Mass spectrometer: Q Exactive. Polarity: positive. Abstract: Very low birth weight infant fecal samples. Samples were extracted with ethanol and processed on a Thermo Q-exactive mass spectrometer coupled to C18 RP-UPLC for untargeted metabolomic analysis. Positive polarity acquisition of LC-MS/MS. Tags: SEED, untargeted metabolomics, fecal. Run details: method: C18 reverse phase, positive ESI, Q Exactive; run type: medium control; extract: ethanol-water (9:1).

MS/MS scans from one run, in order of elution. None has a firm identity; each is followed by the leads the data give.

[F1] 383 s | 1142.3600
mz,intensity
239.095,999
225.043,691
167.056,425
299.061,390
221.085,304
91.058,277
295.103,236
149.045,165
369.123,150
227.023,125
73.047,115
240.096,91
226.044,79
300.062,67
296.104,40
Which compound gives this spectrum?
Likely siloxane background ion. Estimated probability 0.95.

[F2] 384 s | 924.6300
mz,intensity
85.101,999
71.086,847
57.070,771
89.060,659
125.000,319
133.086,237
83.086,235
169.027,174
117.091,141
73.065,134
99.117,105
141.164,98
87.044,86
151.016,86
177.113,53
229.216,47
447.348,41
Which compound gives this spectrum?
By mass alone: 85.101 C6H13+, 71.086 C5H11+, 57.070 C4H9+.

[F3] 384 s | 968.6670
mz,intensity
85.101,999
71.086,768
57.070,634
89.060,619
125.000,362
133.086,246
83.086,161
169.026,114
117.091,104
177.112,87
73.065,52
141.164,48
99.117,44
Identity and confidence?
By mass alone: 85.101 C6H13+, 71.086 C5H11+, 57.070 C4H9+.

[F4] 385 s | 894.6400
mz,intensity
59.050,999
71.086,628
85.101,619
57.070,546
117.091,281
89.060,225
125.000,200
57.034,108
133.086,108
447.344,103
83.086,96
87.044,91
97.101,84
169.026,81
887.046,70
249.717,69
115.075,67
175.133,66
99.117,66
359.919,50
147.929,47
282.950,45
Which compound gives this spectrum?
By mass alone: 85.101 C6H13+, 71.086 C5H11+, 59.050 C3H7O+.

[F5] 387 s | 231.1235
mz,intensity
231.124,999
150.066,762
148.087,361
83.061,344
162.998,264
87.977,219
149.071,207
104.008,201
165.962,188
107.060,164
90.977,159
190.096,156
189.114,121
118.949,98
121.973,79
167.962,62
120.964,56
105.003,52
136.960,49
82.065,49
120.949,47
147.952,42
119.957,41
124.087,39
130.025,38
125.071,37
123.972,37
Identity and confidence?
Likely formula C12H14N4O ([M+H]+, ion C12H15N4O+). This scan alone may not settle the call. Estimated probability 0.87.

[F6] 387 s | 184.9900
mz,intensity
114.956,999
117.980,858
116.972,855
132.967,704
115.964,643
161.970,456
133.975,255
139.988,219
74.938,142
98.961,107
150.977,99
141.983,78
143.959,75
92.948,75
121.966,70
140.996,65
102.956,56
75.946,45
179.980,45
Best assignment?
Likely inorganic or metal-containing ion. Estimated probability 0.80.

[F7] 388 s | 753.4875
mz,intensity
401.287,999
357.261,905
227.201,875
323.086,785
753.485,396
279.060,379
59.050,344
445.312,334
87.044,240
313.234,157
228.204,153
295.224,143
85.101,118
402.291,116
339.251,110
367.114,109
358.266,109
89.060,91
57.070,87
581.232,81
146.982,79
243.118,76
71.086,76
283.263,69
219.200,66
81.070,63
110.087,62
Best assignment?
Assigned ions: 445.312 C22H46NaO7+, 357.261 C18H38NaO5+, 279.060 C8H17NaO7P+, 227.201 C14H27O2+, 87.044 C4H7O2+, 59.050 C3H7O+. Tentative composition C36H75NaO12P+. Estimated probability 0.51.
Possible structures for C36H75O12P [M+Na]+ (probability): CCCCCCCCCCOCCOCCOCCOCCOP(=O)(O)OCCOCCOCCOCCOCCCCCCCCCC, p=0.16; other, p=0.84

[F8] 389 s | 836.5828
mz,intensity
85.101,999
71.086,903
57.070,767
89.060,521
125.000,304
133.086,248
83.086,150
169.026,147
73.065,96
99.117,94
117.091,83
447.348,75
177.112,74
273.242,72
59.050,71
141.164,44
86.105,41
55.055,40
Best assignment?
By mass alone: 85.101 C6H13+, 71.086 C5H11+, 57.070 C4H9+.

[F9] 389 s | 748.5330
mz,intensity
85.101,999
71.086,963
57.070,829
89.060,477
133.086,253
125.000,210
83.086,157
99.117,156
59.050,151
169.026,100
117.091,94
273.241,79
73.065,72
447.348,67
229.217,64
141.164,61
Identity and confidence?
Fragments: 85.101 C6H13+, 71.086 C5H11+. [M+NH4]+ of C36H75O12P; probably CCCCCCCCCCOCCOCCOCCOCCOP(=O)(O)OCCOCCOCCOCCOCCCCCCCCCC or a near isomer. Likely class: Organic phosphoric acids and derivatives. Estimated probability 0.72.
Possible structures for C36H75O12P [M+NH4]+ (probability): CCCCCCCCCCOCCOCCOCCOCCOP(=O)(O)OCCOCCOCCOCCOCCCCCCCCCC, p=0.72; other, p=0.28

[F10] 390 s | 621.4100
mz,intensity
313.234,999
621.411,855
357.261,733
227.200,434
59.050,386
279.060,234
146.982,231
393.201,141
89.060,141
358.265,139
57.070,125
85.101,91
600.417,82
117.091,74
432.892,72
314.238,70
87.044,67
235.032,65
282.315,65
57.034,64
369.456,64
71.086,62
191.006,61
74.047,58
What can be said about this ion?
Fragments: 357.261 C18H38NaO5+, 313.234 C16H34NaO4+. Tentative composition C30H63NaO9P+. Estimated probability 0.68.

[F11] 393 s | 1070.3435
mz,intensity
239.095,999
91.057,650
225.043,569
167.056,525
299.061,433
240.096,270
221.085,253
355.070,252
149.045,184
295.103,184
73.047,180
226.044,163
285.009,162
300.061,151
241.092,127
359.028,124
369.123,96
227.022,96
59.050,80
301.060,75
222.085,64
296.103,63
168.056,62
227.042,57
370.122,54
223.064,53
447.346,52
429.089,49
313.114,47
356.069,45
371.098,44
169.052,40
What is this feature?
Likely siloxane background ion. Estimated probability 0.95.

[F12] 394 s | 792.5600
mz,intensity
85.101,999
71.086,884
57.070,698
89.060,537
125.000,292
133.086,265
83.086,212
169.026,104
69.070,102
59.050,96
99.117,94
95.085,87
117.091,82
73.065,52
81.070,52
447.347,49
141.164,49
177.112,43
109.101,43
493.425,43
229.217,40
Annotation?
By mass alone: 85.101 C6H13+, 71.086 C5H11+, 57.070 C4H9+.

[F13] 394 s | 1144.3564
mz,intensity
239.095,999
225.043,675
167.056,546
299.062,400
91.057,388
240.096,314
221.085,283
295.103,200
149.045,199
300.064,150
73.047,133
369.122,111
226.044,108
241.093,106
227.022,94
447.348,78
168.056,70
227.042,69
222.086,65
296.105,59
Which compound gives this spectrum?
Likely siloxane background ion. Estimated probability 0.95.

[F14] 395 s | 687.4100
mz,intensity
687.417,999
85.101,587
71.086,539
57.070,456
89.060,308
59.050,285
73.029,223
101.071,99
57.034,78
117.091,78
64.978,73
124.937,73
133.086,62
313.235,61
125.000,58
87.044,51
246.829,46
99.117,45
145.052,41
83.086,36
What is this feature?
By mass alone: 85.101 C6H13+, 71.086 C5H11+, 57.070 C4H9+.

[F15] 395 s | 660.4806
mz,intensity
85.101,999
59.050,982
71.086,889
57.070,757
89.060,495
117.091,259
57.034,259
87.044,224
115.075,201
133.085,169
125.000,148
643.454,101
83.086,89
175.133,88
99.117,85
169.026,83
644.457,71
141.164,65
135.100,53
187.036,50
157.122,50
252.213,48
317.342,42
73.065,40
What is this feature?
Assigned ions: 117.091 C6H13O2+, 89.060 C4H9O2+, 85.101 C6H13+, 71.086 C5H11+, 59.050 C3H7O+, 57.070 C4H9+. Likely formula C32H67O10P ([M+NH4]+, ion C32H71NO10P+). Estimated probability 0.78.
Possible structures for C32H67O10P [M+NH4]+ (probability): bis[2-[2-(2-decoxyethoxy)ethoxy]ethyl] hydrogen phosphate, CCCCCCCCCCOCCOCCOCCOP(=O)(O)OCCOCCOCCOCCCCCCCCCC, p=0.43; other, p=0.57
